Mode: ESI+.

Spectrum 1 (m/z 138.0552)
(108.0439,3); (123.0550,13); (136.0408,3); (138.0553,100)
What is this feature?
Ion formula C7H8NO2+; adduct and structure open. A better scan would help confirm this. tR 0.8 min. Collision energy 15.

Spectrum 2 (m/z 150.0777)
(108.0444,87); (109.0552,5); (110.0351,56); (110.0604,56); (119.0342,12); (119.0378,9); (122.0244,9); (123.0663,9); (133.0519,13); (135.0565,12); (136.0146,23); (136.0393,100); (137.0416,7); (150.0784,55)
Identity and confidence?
Best ion formula, uncertain: C6H8N5+. Much of the strong signal is not assigned to this ion. tR 0.8 min. Collision energy 15.

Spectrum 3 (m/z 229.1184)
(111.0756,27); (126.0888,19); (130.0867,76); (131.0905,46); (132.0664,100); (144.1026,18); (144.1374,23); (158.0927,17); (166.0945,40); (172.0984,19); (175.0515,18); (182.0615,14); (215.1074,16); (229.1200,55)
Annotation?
Ion C10H17N2O4+, likely [M+H]+ of C10H16N2O4; structure open. A better scan would help confirm this. tR 0.8 min. Collision energy 15.
Assigned peaks: m/z 229.1200 precursor; m/z 172.0984 C8H14NO3+; m/z 144.1026 C7H14NO2+; m/z 132.0664 C5H10NO3+; m/z 130.0867 C6H12NO2+

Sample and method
Acquired on: Waters SYNAPT G2-S
